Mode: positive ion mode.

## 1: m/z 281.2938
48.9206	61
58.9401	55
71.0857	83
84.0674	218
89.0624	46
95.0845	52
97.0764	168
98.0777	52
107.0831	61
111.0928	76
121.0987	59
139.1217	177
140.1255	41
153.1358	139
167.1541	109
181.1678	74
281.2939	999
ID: Ion formula probably C18H37N2+. A better scan would help confirm this. Confidence 0.86. RT = 15.8 min.
Possible structures for C18H36N2 [M+H]+ (probability): 2-pentadecyl-4,5-dihydro-1H-imidazole, CCCCCCCCCCCCCCCC1=NCCN1: 16% | none of these: 84%
Peak formulas, by exact mass: m/z 71.0857 C5H11+ | m/z 95.0845 C7H11+ | m/z 97.0764 C5H9N2+ | m/z 139.1217 C8H15N2+ | m/z 167.1541 C10H19N2+ | m/z 281.2939 precursor

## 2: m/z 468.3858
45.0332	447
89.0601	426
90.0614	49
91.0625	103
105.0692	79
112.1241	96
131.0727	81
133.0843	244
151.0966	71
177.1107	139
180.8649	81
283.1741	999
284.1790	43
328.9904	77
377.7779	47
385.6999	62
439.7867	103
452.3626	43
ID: Ion C24H54NO7+, likely [M+NH4]+ of C24H50O7; structure open. Confidence 0.71. RT = 21.6 min.
Possible structures for C24H50O7 [M+NH4]+ (probability): Hexaethylene glycol monododecyl ether, CCCCCCCCCCCCOCCOCCOCCOCCOCCOCCO: 39% | none of these: 61%
Peak formulas, by exact mass: m/z 45.0332 C2H5O+ | m/z 105.0692 C8H9+ | m/z 151.0966 C6H15O4+ | m/z 283.1741 C12H27O7+

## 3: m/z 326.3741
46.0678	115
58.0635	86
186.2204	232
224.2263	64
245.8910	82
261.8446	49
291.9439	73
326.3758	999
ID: Ion formula probably C22H48N+. A better scan would help confirm this. RT = 17.9 min

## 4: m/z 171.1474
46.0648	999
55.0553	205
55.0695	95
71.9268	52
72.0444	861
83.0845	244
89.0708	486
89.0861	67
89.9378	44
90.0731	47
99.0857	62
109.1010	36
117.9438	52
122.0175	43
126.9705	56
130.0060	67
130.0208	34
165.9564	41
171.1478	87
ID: Likely 3-Cyclohexyl-1,1-dimethylurea, CN(C)C(=O)NC1CCCCC1 (C9H18N2O, [M+H]+). Confidence 0.80. RT = 8.7 min.
Possible structures for C9H18N2O [M+H]+ (probability): 3-Cyclohexyl-1,1-dimethylurea, CN(C)C(=O)NC1CCCCC1: 80% | none of these: 20%
Peak formulas, by exact mass: m/z 46.0648 C2H8N+ | m/z 55.0553 C4H7+ | m/z 72.0444 C3H6NO+ | m/z 83.0845 C6H11+ (*C1CCCCC1) | m/z 89.0708 C3H9N2O+ | m/z 171.1478 precursor

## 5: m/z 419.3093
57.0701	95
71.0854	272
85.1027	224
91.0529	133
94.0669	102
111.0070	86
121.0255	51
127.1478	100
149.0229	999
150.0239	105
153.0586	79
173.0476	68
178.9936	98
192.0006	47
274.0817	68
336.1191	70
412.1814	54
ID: Fragments with one fitting formula: 127.1478 C9H19+, 111.0070 C5H3O3+, 71.0854 C5H11+, 57.0701 C4H9+. No confident formula. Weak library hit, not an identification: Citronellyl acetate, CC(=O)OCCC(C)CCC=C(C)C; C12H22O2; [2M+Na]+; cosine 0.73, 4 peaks. RT = 22.1 min

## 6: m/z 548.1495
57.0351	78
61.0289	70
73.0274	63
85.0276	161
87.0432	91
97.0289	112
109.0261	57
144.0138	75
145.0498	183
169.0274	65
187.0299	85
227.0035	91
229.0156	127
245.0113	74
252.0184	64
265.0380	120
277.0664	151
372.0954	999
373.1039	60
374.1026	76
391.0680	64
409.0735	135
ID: Fragments with one fitting formula: 97.0289 C5H5O2+, 87.0432 C4H7O2+, 73.0274 C3H5O2+, 61.0289 C2H5O2+. No confident formula. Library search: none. RT = 6.2 min

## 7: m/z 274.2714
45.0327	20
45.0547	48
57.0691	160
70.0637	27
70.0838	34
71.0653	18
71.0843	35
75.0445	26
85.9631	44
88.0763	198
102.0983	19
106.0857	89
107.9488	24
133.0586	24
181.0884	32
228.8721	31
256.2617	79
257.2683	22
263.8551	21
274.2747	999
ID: Ion C16H36NO2+, likely [M+H]+ of C16H35NO2; structure open. Confidence 0.86. RT = 12.1 min.
Possible structures (probability): Lauryldiethanolamine, CCCCCCCCCCCCN(CCO)CCO as [M+H]+: 33% | Palmitic acid, CCCCCCCCCCCCCCCC(=O)O as [M+NH4]+: 4% | none of these: 63%
Peak formulas, by exact mass: m/z 45.0327 C2H5O+ | m/z 57.0691 C4H9+ | m/z 70.0637 C4H8N+ | m/z 71.0843 C5H11+ | m/z 75.0445 C3H7O2+ | m/z 88.0763 C4H10NO+ | m/z 106.0857 C4H12NO2+ | m/z 256.2617 C16H34NO+ | m/z 274.2747 precursor

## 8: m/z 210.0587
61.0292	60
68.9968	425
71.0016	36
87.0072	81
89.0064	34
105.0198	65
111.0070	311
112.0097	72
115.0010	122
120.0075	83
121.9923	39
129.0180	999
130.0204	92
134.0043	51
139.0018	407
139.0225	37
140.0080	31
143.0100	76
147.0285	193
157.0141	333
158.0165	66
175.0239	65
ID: Likely Citric acid, O=C(O)CC(O)(CC(=O)O)C(=O)O (C6H8O7, [M+NH4]+). Class: Carboxylic acids and derivatives. Confidence 0.81. RT = 2.1 min.
Possible structures for C6H8O7 [M+NH4]+ (probability): Citric acid, O=C(O)CC(O)(CC(=O)O)C(=O)O: 81% | none of these: 19%
Peak formulas, by exact mass: m/z 61.0292 C2H5O2+ | m/z 68.9968 C3HO2+ | m/z 87.0072 C3H3O3+ | m/z 111.0070 C5H3O3+ | m/z 129.0180 C5H5O4+ | m/z 147.0285 C5H7O5+ | m/z 157.0141 C6H5O5+ | m/z 175.0239 C6H7O6+

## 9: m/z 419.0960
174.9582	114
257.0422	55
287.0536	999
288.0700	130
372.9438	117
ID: Ion formula probably C20H19O10+. Confidence 0.50. RT = 4.6 min.
Possible structures (probability): Oc1cc(OC2OCC(O)C(O)C2O)c2cc(O)c(-c3ccc(O)c(O)c3)[o+]c2c1 as [M]+: 24% | O=c1cc2oc(-c3ccc(O)c(O)c3)c(OC3OCC(O)C(O)C3O)cc-2c(O)c1 as [M+H]+: 3% | none of these: 73%
Peak formulas, by exact mass: m/z 257.0422 C14H9O5+ | m/z 287.0536 C15H11O6+

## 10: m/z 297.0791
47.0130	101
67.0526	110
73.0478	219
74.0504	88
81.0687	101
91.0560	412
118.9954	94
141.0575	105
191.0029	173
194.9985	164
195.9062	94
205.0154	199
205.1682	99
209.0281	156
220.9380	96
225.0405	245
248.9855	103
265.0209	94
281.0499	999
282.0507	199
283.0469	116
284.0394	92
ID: [M+Na]+ of C12H13F3N2O2; a weak lead is Fluzinamide, CNC(=O)N1CC(Oc2cccc(C(F)(F)F)c2)C1 or something close to it. A better scan would help confirm this. Confidence 0.70. RT = 20.4 min.
Possible structures for C12H13F3N2O2 [M+Na]+ (probability): Fluzinamide, CNC(=O)N1CC(Oc2cccc(C(F)(F)F)c2)C1: 35% | none of these: 65%
Peak formulas, by exact mass: m/z 47.0130 CH3O2+ | m/z 81.0687 C6H9+ | m/z 91.0560 C4H8FO+ | m/z 194.9985 C6H2F2N2NaO2+ | m/z 209.0281 C8H5F3N2Na+ | m/z 225.0405 C11H6F3NO+• | m/z 281.0499 C11H9F3N2NaO2+

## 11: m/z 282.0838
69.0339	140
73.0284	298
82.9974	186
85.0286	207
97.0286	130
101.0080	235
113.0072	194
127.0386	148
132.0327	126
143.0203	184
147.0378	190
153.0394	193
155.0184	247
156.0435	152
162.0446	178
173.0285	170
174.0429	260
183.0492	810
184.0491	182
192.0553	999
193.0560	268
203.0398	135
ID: Fragments with one fitting formula: 85.0286 C4H5O2+, 73.0284 C3H5O2+. No confident formula. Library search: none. RT = 1.2 min

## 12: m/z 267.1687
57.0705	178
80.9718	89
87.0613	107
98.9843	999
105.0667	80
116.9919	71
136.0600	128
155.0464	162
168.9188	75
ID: Likely Tributyl phosphate, CCCCOP(=O)(OCCCC)OCCCC (C12H27O4P, [M+H]+). Class: Organic phosphoric acids and derivatives. Confidence 0.71. RT = 18.4 min.
Possible structures for C12H27O4P [M+H]+ (probability): Tributyl phosphate, CCCCOP(=O)(OCCCC)OCCCC: 71% | Triisobutyl phosphate, CC(C)COP(=O)(OCC(C)C)OCC(C)C: 6% | none of these: 23%
Peak formulas, by exact mass: m/z 57.0705 C4H9+ (*CCCC) | m/z 98.9843 H4O4P+ | m/z 155.0464 C4H12O4P+

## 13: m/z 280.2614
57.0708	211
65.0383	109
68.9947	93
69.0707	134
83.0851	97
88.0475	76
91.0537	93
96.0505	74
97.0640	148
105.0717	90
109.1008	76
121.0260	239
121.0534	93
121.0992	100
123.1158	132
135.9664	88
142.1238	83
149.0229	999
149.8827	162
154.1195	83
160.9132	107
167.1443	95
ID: Ion formula probably C18H34NO+. A better scan would help confirm this. Much of the strong signal is not assigned to this ion. RT = 20.1 min

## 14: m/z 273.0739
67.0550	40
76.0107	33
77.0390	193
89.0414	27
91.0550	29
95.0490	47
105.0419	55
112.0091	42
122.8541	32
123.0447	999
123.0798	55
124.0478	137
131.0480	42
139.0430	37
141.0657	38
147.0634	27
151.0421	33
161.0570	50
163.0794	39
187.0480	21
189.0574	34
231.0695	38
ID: Composition C15H13O5+; not identified further. A better scan would help confirm this. Confidence 0.94. RT = 6.9 min.
Possible structures for C15H12O5 [M+H]+ (probability): Naringenin chalcone, O=C(C=Cc1ccc(O)cc1)c1c(O)cc(O)cc1O: 21% | naringenin, O=C1CC(c2ccc(O)cc2)Oc2cc(O)cc(O)c21: 6% | none of these: 73%
Peak formulas, by exact mass: m/z 77.0390 C6H5+ | m/z 95.0490 C6H7O+ | m/z 123.0447 C7H7O2+ | m/z 131.0480 C9H7O+

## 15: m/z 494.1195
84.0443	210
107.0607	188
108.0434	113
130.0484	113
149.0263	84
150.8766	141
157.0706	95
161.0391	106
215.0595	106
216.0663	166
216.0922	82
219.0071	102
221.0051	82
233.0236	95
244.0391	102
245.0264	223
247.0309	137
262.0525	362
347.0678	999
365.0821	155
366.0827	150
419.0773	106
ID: Ion C21H24N3O9S+, likely [M+H]+ of C21H23N3O9S; structure open. A better scan would help confirm this. Confidence 0.76. RT = 6.3 min.
Possible structures for C21H23N3O9S [M+H]+ (probability): CC1=C(SCC(NC(=O)CCC(N)C(=O)O)C(=O)NCC(=O)O)C(=O)c2c(O)cccc2C1=O: 36% | none of these: 64%
Peak formulas, by exact mass: m/z 84.0443 C4H6NO+ | m/z 107.0607 C6H7N2+ | m/z 108.0434 C6H6NO+ | m/z 130.0484 C5H8NO3+ | m/z 149.0263 C5H9O3S+ | m/z 216.0663 C12H10NO3+ | m/z 245.0264 C13H9O3S+ | m/z 262.0525 C13H12NO3S+ | m/z 419.0773 C20H19O8S+

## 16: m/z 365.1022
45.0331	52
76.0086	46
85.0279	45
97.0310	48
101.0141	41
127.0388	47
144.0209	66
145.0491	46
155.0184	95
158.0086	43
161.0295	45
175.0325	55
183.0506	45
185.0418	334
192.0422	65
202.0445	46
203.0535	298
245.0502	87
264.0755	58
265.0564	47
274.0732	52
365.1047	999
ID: Ion C12H22NaO11+, likely [M+Na]+ of C12H22O11; structure open. A better scan would help confirm this. Confidence 0.75. RT = 1.3 min.
Peak formulas, by exact mass: m/z 45.0331 C2H5O+ | m/z 85.0279 C4H5O2+ | m/z 127.0388 C6H7O3+ | m/z 145.0491 C6H9O4+ | m/z 155.0184 C3H7O7+ | m/z 183.0506 C5H11O7+ | m/z 185.0418 C6H10NaO5+ | m/z 192.0422 C10H8O4+• | m/z 245.0502 C6H13O10+ | m/z 265.0564 C9H13O9+ | m/z 365.1047 precursor

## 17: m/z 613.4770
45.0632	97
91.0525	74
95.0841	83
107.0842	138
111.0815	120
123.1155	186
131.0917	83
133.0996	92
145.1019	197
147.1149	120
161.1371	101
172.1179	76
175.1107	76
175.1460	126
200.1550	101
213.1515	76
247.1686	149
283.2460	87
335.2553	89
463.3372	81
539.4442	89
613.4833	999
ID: Ion formula probably C39H65O5+. A better scan would help confirm this. RT = 21.9 min

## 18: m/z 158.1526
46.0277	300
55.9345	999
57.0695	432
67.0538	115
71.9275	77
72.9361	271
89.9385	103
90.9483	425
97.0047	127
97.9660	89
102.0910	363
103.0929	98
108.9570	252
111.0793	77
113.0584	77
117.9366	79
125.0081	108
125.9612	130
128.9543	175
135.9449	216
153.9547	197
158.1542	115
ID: Ion C9H20NO+, likely [M+H]+ of C9H19NO; structure open. Much of the strong signal is not assigned to this ion. RT = 13.1 min

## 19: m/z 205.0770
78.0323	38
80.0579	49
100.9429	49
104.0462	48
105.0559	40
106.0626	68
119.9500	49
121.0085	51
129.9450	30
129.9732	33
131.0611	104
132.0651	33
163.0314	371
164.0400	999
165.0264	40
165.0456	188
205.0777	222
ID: Ion C11H13N2S+, likely [M+H]+ of C11H12N2S; structure open. A better scan would help confirm this. Confidence 0.75. RT = 6.4 min.
Possible structures for C11H12N2S [M+H]+ (probability): 6-methyl-2-prop-2-enylsulfanyl-1H-benzimidazole, C=CCSc1nc2ccc(C)cc2[nH]1: 15% | none of these: 85%
Peak formulas, by exact mass: m/z 131.0611 C8H7N2+ | m/z 163.0314 C8H7N2S+ | m/z 164.0400 C8H8N2S+• | m/z 205.0777 precursor

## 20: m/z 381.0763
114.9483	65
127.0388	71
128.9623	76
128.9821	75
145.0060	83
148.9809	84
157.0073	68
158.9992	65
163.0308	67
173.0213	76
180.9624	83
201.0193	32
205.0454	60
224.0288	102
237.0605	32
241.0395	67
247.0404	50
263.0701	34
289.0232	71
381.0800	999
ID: Ion formula probably C15H18NaO10+. A better scan would help confirm this. RT = 1.3 min

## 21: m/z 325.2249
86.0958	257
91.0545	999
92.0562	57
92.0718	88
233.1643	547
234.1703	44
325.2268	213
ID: Likely Denatonium, CC[N+](CC)(CC(=O)Nc1c(C)cccc1C)Cc1ccccc1 or a close isomer (C21H29N2O, [M]+). Confidence 0.89. RT = 9.0 min.
Possible structures for C21H29N2O [M]+ (probability): Denatonium, CC[N+](CC)(CC(=O)Nc1c(C)cccc1C)Cc1ccccc1: 49% | none of these: 51%
Peak formulas, by exact mass: m/z 86.0958 C5H12N+ | m/z 91.0545 C7H7+ | m/z 233.1643 C14H21N2O+ | m/z 325.2268 precursor

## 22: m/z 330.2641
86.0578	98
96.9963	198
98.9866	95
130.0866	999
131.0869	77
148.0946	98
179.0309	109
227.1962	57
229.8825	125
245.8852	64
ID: Ion formula probably C18H36NO4+. Confidence 0.78. RT = 19.0 min.
Peak formulas, by exact mass: m/z 130.0866 C6H12NO2+

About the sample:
Source: Nepenthes x ventrata
Instrument: Bruker Daltonics maXis series
This injection: treatment: fed Drosophila melanogaster; method: diluted 1:10 injection, positive mode; material: pitcher tissue; extract: polar (methanol buffer); time: 72 h
Dataset: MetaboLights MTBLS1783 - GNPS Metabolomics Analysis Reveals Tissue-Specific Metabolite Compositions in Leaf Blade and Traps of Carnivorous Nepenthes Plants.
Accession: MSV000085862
